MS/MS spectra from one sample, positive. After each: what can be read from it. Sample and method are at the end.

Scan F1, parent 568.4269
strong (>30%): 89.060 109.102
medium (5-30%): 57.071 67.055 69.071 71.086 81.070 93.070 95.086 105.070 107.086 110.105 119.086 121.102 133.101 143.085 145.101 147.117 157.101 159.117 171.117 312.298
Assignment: Small ions: 171.117 C13H15+, 159.117 C12H15+, 157.101 C12H13+, 147.117 C11H15+, 145.101 C11H13+, 143.085 C11H11+, 119.086 C9H11+, 109.102 C8H13+, 107.086 C8H11+, 105.070 C8H9+, 95.086 C7H11+, 93.070 C7H9+, 89.060 C4H9O2+, 81.070 C6H9+, 71.086 C5H11+, 69.071 C5H9+, 67.055 C5H7+, 57.071 C4H9+. Possible markers: 89.060 (polyethylene glycol unit). Formula: undetermined. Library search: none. Elutes at 9.1 min.

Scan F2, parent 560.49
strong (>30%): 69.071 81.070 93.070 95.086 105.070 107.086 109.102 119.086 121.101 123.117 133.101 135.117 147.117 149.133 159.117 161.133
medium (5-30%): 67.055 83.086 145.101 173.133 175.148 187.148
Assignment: Small ions: 173.133 C13H17+, 161.133 C12H17+, 159.117 C12H15+, 149.133 C11H17+, 147.117 C11H15+, 145.101 C11H13+, 123.117 C9H15+, 119.086 C9H11+, 109.102 C8H13+, 107.086 C8H11+, 105.070 C8H9+, 95.086 C7H11+, 93.070 C7H9+, 83.086 C6H11+, 81.070 C6H9+, 69.071 C5H9+, 67.055 C5H7+. Formula: undetermined. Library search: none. Elutes at 9.0 min.

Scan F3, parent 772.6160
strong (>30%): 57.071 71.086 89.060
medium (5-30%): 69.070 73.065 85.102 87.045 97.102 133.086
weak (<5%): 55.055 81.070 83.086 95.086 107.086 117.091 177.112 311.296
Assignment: Small ions: 97.102 C7H13+, 89.060 C4H9O2+, 87.045 C4H7O2+, 85.102 C6H13+, 73.065 C4H9O+, 71.086 C5H11+, 69.070 C5H9+, 57.071 C4H9+. Possible markers: 89.060 (polyethylene glycol unit). Formula: undetermined. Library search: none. Elutes at 8.9 min.

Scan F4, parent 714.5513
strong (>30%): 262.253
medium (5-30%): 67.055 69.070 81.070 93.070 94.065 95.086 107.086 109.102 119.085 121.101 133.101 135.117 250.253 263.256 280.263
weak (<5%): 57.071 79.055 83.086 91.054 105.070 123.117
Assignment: Small ions: 119.085 C9H11+, 109.102 C8H13+, 107.086 C8H11+, 95.086 C7H11+, 94.065 C6H8N+, 93.070 C7H9+, 81.070 C6H9+, 69.070 C5H9+, 67.055 C5H7+. Formula: undetermined. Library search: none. Elutes at 8.9 min.

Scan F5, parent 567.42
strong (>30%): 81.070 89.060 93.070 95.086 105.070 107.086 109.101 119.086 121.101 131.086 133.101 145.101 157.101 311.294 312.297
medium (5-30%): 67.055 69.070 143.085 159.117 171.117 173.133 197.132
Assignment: Small ions: 173.133 C13H17+, 171.117 C13H15+, 159.117 C12H15+, 157.101 C12H13+, 145.101 C11H13+, 143.085 C11H11+, 131.086 C10H11+, 119.086 C9H11+, 109.101 C8H13+, 107.086 C8H11+, 105.070 C8H9+, 95.086 C7H11+, 93.070 C7H9+, 89.060 C4H9O2+, 81.070 C6H9+, 69.070 C5H9+, 67.055 C5H7+. Possible markers: 89.060 (polyethylene glycol unit). Formula: undetermined. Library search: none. Elutes at 9.0 min.

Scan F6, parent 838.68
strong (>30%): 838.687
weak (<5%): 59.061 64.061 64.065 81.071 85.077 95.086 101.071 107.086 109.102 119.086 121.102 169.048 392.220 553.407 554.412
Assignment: Small ions: 119.086 C9H11+, 109.102 C8H13+, 107.086 C8H11+, 101.071 C4H9N2O+, 95.086 C7H11+, 85.077 C4H9N2+, 81.071 C6H9+, 59.061 C2H7N2+. Formula: undetermined. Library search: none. Elutes at 8.9 min.

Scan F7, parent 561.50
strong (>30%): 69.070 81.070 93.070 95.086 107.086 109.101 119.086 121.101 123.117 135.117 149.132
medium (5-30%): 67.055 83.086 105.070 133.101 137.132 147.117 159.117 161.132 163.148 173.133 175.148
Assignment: Small ions: 173.133 C13H17+, 163.148 C12H19+, 161.132 C12H17+, 159.117 C12H15+, 149.132 C11H17+, 147.117 C11H15+, 137.132 C10H17+, 123.117 C9H15+, 119.086 C9H11+, 109.101 C8H13+, 107.086 C8H11+, 105.070 C8H9+, 95.086 C7H11+, 93.070 C7H9+, 83.086 C6H11+, 81.070 C6H9+, 69.070 C5H9+, 67.055 C5H7+. Formula: undetermined. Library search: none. Elutes at 9.0 min.

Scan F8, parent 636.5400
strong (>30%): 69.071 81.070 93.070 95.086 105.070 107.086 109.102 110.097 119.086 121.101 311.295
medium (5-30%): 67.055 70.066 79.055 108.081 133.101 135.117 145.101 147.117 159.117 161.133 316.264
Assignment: Small ions: 161.133 C12H17+, 159.117 C12H15+, 147.117 C11H15+, 145.101 C11H13+, 119.086 C9H11+, 110.097 C7H12N+, 109.102 C8H13+, 108.081 C7H10N+, 107.086 C8H11+, 105.070 C8H9+, 95.086 C7H11+, 93.070 C7H9+, 81.070 C6H9+, 79.055 C6H7+, 70.066 C4H8N+, 69.071 C5H9+, 67.055 C5H7+. Possible markers: 70.066 (proline immonium). Formula: undetermined. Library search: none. Elutes at 9.0 min.

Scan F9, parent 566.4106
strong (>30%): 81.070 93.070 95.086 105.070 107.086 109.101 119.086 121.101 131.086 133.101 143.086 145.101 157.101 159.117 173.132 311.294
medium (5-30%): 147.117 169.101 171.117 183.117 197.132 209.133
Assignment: Small ions: 173.132 C13H17+, 171.117 C13H15+, 169.101 C13H13+, 159.117 C12H15+, 157.101 C12H13+, 147.117 C11H15+, 145.101 C11H13+, 143.086 C11H11+, 131.086 C10H11+, 119.086 C9H11+, 109.101 C8H13+, 107.086 C8H11+, 105.070 C8H9+, 95.086 C7H11+, 93.070 C7H9+, 81.070 C6H9+. Formula: undetermined. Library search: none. Elutes at 9.0 min.

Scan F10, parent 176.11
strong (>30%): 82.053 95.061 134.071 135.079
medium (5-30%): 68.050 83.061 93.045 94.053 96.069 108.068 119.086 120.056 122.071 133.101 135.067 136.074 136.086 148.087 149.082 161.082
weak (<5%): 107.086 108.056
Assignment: Formula: undetermined. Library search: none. Elutes at 9.1 min.

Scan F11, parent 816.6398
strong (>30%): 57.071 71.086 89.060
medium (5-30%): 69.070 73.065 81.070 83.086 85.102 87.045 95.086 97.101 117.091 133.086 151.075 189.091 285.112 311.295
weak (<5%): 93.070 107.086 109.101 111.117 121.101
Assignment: Small ions: 117.091 C6H13O2+, 97.101 C7H13+, 95.086 C7H11+, 89.060 C4H9O2+, 87.045 C4H7O2+, 85.102 C6H13+, 83.086 C6H11+, 81.070 C6H9+, 73.065 C4H9O+, 71.086 C5H11+, 69.070 C5H9+, 57.071 C4H9+. Possible markers: 89.060 (polyethylene glycol unit). Formula: undetermined. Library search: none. Elutes at 8.9 min.

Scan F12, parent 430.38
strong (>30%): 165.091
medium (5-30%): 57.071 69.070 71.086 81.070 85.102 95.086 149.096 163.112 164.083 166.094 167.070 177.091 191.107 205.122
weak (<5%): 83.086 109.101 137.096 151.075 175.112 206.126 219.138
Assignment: Small ions: 149.096 C10H13O+, 95.086 C7H11+, 85.102 C6H13+, 81.070 C6H9+, 71.086 C5H11+, 69.070 C5H9+, 57.071 C4H9+. Formula: undetermined. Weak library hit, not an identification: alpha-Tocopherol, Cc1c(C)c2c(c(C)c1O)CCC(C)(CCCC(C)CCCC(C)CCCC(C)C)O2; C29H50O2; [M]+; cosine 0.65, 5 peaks. Elutes at 9.0 min.

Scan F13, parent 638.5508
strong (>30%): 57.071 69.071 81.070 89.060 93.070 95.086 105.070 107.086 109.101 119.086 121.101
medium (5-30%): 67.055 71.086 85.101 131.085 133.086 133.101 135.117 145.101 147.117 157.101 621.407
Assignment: Small ions: 157.101 C12H13+, 147.117 C11H15+, 145.101 C11H13+, 131.085 C10H11+, 119.086 C9H11+, 109.101 C8H13+, 107.086 C8H11+, 105.070 C8H9+, 95.086 C7H11+, 93.070 C7H9+, 89.060 C4H9O2+, 85.101 C6H13+, 81.070 C6H9+, 71.086 C5H11+, 69.071 C5H9+, 67.055 C5H7+, 57.071 C4H9+. Possible markers: 89.060 (polyethylene glycol unit). Formula: undetermined. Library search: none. Elutes at 9.0 min.

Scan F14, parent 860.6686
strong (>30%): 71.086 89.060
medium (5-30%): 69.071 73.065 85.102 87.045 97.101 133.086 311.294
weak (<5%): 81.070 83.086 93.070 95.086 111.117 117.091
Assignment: Small ions: 97.101 C7H13+, 89.060 C4H9O2+, 87.045 C4H7O2+, 85.102 C6H13+, 73.065 C4H9O+, 71.086 C5H11+, 69.071 C5H9+. Possible markers: 89.060 (polyethylene glycol unit). Formula: undetermined. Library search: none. Elutes at 8.9 min.

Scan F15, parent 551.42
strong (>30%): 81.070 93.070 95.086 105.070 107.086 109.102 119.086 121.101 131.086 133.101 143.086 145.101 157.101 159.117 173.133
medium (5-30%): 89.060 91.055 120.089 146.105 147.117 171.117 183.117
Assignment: Small ions: 173.133 C13H17+, 171.117 C13H15+, 159.117 C12H15+, 157.101 C12H13+, 147.117 C11H15+, 145.101 C11H13+, 143.086 C11H11+, 131.086 C10H11+, 119.086 C9H11+, 109.102 C8H13+, 107.086 C8H11+, 105.070 C8H9+, 95.086 C7H11+, 93.070 C7H9+, 91.055 C7H7+, 89.060 C4H9O2+, 81.070 C6H9+. Possible markers: 91.055 (benzyl or tropylium), 89.060 (polyethylene glycol unit). Formula: undetermined. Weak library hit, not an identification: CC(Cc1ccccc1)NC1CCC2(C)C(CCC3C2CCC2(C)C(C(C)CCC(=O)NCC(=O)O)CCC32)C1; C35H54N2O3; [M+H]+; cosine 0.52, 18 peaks. Elutes at 9.0 min.

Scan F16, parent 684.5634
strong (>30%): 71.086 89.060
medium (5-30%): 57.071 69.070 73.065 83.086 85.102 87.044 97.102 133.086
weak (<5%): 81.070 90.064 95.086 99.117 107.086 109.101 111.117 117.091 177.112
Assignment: Small ions: 97.102 C7H13+, 89.060 C4H9O2+, 87.044 C4H7O2+, 85.102 C6H13+, 83.086 C6H11+, 73.065 C4H9O+, 71.086 C5H11+, 69.070 C5H9+, 57.071 C4H9+. Possible markers: 89.060 (polyethylene glycol unit). Formula: undetermined. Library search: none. Elutes at 8.9 min.

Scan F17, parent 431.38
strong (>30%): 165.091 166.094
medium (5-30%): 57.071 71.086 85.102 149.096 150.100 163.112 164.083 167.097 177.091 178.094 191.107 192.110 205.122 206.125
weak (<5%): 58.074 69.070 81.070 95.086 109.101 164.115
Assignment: Small ions: 85.102 C6H13+, 71.086 C5H11+, 57.071 C4H9+. Formula: undetermined. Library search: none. Elutes at 9.0 min.

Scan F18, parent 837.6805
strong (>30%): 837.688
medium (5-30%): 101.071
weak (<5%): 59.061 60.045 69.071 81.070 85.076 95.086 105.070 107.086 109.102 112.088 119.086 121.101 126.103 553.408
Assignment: Small ions: 126.103 C6H12N3+, 119.086 C9H11+, 107.086 C8H11+, 105.070 C8H9+, 101.071 C4H9N2O+, 95.086 C7H11+, 85.076 C4H9N2+, 81.070 C6H9+, 69.071 C5H9+, 60.045 C2H6NO+, 59.061 C2H7N2+. Formula: undetermined. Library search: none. Elutes at 8.9 min.

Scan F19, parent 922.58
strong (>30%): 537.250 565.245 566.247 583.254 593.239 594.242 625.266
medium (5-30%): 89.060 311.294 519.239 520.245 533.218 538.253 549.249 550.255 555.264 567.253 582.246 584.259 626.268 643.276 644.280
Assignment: Ion formula probably C55H77N4O8+. What was isolated is the M+1 isotope of that ion. Elutes at 9.0 min.

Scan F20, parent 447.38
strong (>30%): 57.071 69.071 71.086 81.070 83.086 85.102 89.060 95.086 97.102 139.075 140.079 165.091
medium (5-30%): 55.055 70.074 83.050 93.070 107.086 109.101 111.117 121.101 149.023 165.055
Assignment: Small ions: 111.117 C8H15+, 109.101 C8H13+, 107.086 C8H11+, 97.102 C7H13+, 95.086 C7H11+, 93.070 C7H9+, 89.060 C4H9O2+, 85.102 C6H13+, 83.086 C6H11+, 83.050 C5H7O+, 81.070 C6H9+, 71.086 C5H11+, 69.071 C5H9+, 57.071 C4H9+, 55.055 C4H7+. Possible markers: 89.060 (polyethylene glycol unit). Formula: undetermined. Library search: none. Elutes at 8.9 min.

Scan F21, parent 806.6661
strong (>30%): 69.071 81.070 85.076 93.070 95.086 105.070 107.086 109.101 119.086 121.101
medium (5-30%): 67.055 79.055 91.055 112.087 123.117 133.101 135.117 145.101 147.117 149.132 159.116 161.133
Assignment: Small ions: 161.133 C12H17+, 149.132 C11H17+, 147.117 C11H15+, 145.101 C11H13+, 123.117 C9H15+, 119.086 C9H11+, 112.087 C5H10N3+, 109.101 C8H13+, 107.086 C8H11+, 105.070 C8H9+, 95.086 C7H11+, 93.070 C7H9+, 91.055 C7H7+, 85.076 C4H9N2+, 81.070 C6H9+, 79.055 C6H7+, 69.071 C5H9+, 67.055 C5H7+. Possible markers: 91.055 (benzyl or tropylium). Formula: undetermined. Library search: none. Elutes at 9.1 min.

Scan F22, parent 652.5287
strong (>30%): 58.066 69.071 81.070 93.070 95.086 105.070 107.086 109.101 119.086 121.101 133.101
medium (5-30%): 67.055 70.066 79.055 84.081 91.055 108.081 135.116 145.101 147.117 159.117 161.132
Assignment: Small ions: 161.132 C12H17+, 159.117 C12H15+, 147.117 C11H15+, 145.101 C11H13+, 119.086 C9H11+, 109.101 C8H13+, 108.081 C7H10N+, 107.086 C8H11+, 105.070 C8H9+, 95.086 C7H11+, 93.070 C7H9+, 91.055 C7H7+, 84.081 C5H10N+, 81.070 C6H9+, 79.055 C6H7+, 70.066 C4H8N+, 69.071 C5H9+, 67.055 C5H7+, 58.066 C3H8N+. Possible markers: 91.055 (benzyl or tropylium), 84.081 (lysine or pipecolate immonium), 70.066 (proline immonium). Formula: undetermined. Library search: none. Elutes at 9.0 min.

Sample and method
Organism: Euphorbiaceae
MS platform: Q-Exactive Plus
Preparation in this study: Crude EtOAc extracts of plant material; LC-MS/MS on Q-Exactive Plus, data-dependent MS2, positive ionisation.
Material: plant crude extract
Setting: New Caledonia
Extract: ethyl acetate
Method: Q-Exactive Plus, ddMS2, positive mode
Data set: New Caledonian Euphorbiaceae part2
MassIVE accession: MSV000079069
